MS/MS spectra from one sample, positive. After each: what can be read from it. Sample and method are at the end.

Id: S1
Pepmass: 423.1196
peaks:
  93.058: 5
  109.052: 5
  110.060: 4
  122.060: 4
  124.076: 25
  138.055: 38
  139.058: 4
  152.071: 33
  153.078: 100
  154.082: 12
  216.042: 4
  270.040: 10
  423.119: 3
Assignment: Tentative formulas, best first: C17H24N2NaO7S+ (97% of fragment height). Observed at 282 s.

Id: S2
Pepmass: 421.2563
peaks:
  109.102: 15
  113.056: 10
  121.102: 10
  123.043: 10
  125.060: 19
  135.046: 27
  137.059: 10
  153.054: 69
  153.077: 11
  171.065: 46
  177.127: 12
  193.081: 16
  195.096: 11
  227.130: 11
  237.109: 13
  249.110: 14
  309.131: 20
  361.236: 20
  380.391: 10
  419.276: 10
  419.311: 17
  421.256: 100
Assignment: Precursor loses C2H4O2 to 361.236. Low-mass fragments fit 109.102 C8H13+. Observed at 367 s.

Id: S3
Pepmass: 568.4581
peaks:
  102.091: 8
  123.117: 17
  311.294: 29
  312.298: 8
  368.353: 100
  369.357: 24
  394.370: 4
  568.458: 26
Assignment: Ion C33H62NO6+, likely [M+H]+ of C33H61NO6; structure open. Observed at 337 s.
Candidates for C33H61NO6 [M+H]+, with the chance of each: CCCCCCCCCCCCCCCCCC(=O)OCCN1C(C)(C)CC(OC(=O)CCC(=O)O)CC1(C)C (in silico) (21%) | something else (79%)
Assigned peaks: 568.458 C33H62NO6+ precursor | 368.353 C23H46NO2+ | 311.294 C20H39O2+ | 123.117 C9H15+ | 102.091 C5H12NO+

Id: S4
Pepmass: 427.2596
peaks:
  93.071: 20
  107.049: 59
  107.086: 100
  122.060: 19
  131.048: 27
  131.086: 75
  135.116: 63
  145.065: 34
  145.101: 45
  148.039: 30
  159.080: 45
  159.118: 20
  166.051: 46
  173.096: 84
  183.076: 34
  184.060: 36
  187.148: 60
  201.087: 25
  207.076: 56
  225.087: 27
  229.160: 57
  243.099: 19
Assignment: Ion C25H35N2O4+, likely [M+H]+ of C25H34N2O4; structure open. Observed at 322 s.
Assigned peaks: 229.160 C16H21O+ (loss of C9H14N2O3) | 225.087 C10H13N2O4+ | 207.076 C10H11N2O3+ | 201.087 C8H13N2O4+ | 187.148 C14H19+ | 184.060 C8H10NO4+ | 183.076 C8H11N2O3+ | 173.096 C12H13O+ | 166.051 C8H8NO3+ | 159.080 C11H11O+ | 148.039 C8H6NO2+ | 145.101 C11H13+ | 145.065 C10H9O+ | 135.116 C10H15+ | 131.086 C10H11+ | 131.048 C9H7O+ | 122.060 C7H8NO+ | 107.086 C8H11+ | 107.049 C7H7O+ | 93.071 C7H9+

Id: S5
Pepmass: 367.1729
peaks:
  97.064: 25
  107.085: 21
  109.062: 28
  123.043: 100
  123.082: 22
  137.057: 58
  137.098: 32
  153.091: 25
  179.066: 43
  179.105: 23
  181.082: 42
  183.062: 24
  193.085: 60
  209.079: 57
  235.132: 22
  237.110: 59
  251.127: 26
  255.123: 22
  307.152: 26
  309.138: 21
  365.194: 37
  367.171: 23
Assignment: Ion formula probably C17H28NaO7+. The call may need more than this one scan. Observed at 368 s.
Assigned peaks: 367.171 C17H28NaO7+ precursor | 255.123 C13H19O5+ (loss of C4H9NaO2) | 251.127 C14H19O4+ (loss of C3H9NaO3) | 235.132 C14H19O3+ (loss of C3H9NaO4) | 193.085 C11H13O3+ (loss of C6H15NaO4) | 183.062 C7H12NaO4+ (loss of C10H16O3) | 181.082 C8H14NaO3+ (loss of C9H14O4) | 179.066 C8H12NaO3+ (loss of C9H16O4) | 153.091 C9H13O2+ | 109.062 C5H10NaO+ | 107.085 C8H11+ | 97.064 C6H9O+

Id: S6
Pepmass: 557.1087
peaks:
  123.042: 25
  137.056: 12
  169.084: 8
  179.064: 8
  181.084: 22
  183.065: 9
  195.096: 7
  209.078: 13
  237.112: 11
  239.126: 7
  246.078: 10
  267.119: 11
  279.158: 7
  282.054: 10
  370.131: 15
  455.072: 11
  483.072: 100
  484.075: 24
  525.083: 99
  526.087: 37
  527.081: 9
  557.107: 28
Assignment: Ion formula probably C30H21O11+. Observed at 254 s.
Assigned peaks: 557.107 C30H21O11+ precursor | 525.083 C29H17O10+ (loss of CH4O) | 483.072 C27H15O9+ (loss of C3H6O2) | 455.072 C26H15O8+ (loss of C4H6O3) | 282.054 C16H10O5+•

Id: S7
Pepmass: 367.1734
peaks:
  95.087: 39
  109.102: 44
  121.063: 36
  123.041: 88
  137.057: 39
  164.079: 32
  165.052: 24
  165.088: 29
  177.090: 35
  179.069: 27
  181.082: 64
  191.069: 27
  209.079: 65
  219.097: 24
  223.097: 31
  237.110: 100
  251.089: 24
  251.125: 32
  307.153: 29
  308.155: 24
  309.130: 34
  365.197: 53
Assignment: Ion formula probably C19H27O7+. A better scan would help confirm this. Observed at 366 s.
Assigned peaks: 307.153 C17H23O5+ (loss of C2H4O2) | 251.125 C14H19O4+ (loss of C5H8O3) | 251.089 C13H15O5+ (loss of C6H12O2) | 237.110 C13H17O4+ (loss of C6H10O3) | 223.097 C12H15O4+ (loss of C7H12O3) | 209.079 C11H13O4+ (loss of C8H14O3) | 191.069 C11H11O3+ (loss of C8H16O4) | 179.069 C10H11O3+ (loss of C9H16O4) | 177.090 C11H13O2+ (loss of C8H14O5) | 109.102 C8H13+

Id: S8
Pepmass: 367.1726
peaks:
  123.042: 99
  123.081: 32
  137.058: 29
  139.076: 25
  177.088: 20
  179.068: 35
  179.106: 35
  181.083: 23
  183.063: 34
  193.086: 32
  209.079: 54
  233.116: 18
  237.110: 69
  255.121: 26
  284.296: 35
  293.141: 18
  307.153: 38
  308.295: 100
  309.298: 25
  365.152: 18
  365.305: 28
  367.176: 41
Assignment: Ion formula probably C19H27O7+. A better scan would help confirm this. Some main peaks are unassigned, so the spectrum may be mixed. Observed at 369 s.

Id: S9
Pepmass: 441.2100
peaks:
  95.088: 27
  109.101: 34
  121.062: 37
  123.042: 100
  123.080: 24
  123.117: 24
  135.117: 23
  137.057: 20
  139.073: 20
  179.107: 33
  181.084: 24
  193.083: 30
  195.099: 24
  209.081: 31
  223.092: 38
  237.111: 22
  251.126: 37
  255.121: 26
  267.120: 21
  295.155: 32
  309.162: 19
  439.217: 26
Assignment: Ion C20H34NaO9+, likely [M+Na]+ of C20H34O9; structure open. A better scan would help confirm this. Observed at 370 s.
Assigned peaks: 295.155 C16H23O5+ (loss of C4H11NaO4) | 237.111 C13H17O4+ | 209.081 C11H13O4+ | 195.099 C9H16NaO3+ | 193.083 C9H14NaO3+ | 181.084 C8H14NaO3+ | 179.107 C11H15O2+ | 139.073 C6H12NaO2+ | 135.117 C10H15+ | 123.117 C9H15+ | 123.080 C8H11O+ | 121.062 C6H10NaO+ | 109.101 C8H13+

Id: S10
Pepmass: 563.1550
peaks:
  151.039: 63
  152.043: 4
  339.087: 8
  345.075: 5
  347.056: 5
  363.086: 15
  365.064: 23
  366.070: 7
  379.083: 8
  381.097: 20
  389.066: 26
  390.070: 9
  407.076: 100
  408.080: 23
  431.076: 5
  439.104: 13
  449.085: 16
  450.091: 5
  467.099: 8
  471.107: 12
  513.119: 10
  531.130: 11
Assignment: Ion C30H27O11+, likely [M+H]+ of C30H26O11; structure open. Observed at 256 s.
Assigned peaks: 531.130 C29H23O10+ (loss of CH4O) | 513.119 C29H21O9+ (loss of CH6O2) | 471.107 C27H19O8+ (loss of C3H8O3) | 467.099 C24H19O10+ (loss of C6H8O) | 449.085 C24H17O9+ (loss of C6H10O2) | 439.104 C23H19O9+ (loss of C7H8O2) | 431.076 C24H15O8+ (loss of C6H12O3) | 407.076 C22H15O8+ (loss of C8H12O3) | 389.066 C22H13O7+ (loss of C8H14O4) | 381.097 C21H17O7+ (loss of C9H10O4) | 379.083 C21H15O7+ (loss of C9H12O4) | 365.064 C20H13O7+ (loss of C10H14O4) | 363.086 C21H15O6+ | 347.056 C20H11O6+ | 345.075 C21H13O5+ | 339.087 C19H15O6+ | 151.039 C8H7O3+

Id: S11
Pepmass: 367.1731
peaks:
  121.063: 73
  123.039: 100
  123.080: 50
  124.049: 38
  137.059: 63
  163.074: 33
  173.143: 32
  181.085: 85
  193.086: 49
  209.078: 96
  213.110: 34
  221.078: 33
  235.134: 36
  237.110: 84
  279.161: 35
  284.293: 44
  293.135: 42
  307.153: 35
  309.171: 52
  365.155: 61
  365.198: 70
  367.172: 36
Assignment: Ion formula probably C19H27O7+. A better scan would help confirm this. Some main peaks are unassigned, so the spectrum may be mixed. Observed at 372 s.

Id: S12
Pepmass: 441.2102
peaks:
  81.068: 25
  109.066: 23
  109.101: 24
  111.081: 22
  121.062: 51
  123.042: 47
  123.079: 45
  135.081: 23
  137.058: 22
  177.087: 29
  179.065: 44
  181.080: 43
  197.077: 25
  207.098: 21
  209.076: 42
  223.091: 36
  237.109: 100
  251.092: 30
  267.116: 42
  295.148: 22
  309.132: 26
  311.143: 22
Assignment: Ion C20H34NaO9+, likely [M+Na]+ of C20H34O9; structure open. A better scan would help confirm this. Observed at 356 s.
Assigned peaks: 309.132 C14H22NaO6+ (loss of C6H12O3) | 237.109 C11H18NaO4+ | 209.076 C9H14NaO4+ | 207.098 C10H16NaO3+ | 197.077 C8H14NaO4+ | 135.081 C9H11O+ | 123.079 C8H11O+ | 121.062 C6H10NaO+ | 111.081 C7H11O+ | 109.101 C8H13+ | 109.066 C7H9O+

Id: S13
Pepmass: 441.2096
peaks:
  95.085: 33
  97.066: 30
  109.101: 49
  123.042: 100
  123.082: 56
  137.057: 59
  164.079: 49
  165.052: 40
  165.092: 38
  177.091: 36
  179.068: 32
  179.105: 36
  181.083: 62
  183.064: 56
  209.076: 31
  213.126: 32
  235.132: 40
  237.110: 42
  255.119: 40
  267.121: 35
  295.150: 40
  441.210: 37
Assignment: Ion C20H34NaO9+, likely [M+Na]+ of C20H34O9; structure open. A better scan would help confirm this. Observed at 364 s.
Assigned peaks: 441.210 C20H34NaO9+ precursor | 295.150 C14H24NaO5+ (loss of C6H10O4) | 255.119 C11H20NaO5+ (loss of C9H14O4) | 235.132 C14H19O3+ | 181.083 C8H14NaO3+ | 179.068 C8H12NaO3+ | 177.091 C11H13O2+ | 165.052 C7H10NaO3+ | 109.101 C8H13+ | 95.085 C7H11+

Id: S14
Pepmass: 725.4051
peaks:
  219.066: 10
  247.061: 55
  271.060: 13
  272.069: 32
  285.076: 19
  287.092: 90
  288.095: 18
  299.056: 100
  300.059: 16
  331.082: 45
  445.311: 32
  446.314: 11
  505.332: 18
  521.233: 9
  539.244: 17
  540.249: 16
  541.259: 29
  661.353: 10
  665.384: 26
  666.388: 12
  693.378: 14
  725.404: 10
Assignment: Precursor loses CH4O to 693.378, C2H4O2 to 665.384. Tentative formulas, best first: C45H57O8+ (96% of fragment height). Observed at 371 s.

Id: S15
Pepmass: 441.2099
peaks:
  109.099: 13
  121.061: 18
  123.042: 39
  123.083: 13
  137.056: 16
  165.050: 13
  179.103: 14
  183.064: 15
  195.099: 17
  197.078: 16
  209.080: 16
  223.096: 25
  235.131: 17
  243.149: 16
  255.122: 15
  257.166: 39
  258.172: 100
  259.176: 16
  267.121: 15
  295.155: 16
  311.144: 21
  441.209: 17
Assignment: Ion formula probably C20H34NaO9+. A better scan would help confirm this. Observed at 366 s.
Assigned peaks: 441.209 C20H34NaO9+ precursor | 311.144 C14H24NaO6+ (loss of C6H10O3) | 295.155 C16H23O5+ (loss of C4H11NaO4) | 223.096 C12H15O4+ | 197.078 C8H14NaO4+ | 195.099 C9H16NaO3+ | 179.103 C9H16NaO2+ | 121.061 C6H10NaO+

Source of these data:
Organism: Pseudogymnoascus pannorum
Mass spectrometer: impact HD
Preparation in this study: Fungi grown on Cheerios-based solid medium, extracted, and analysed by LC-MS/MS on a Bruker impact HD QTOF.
Run details: material: fungal culture extract; medium: Cheerios-based medium
Dataset: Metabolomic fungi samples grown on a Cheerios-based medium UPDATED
Tags: Metabolomic, fungi, Microbes, Cheerios
Repository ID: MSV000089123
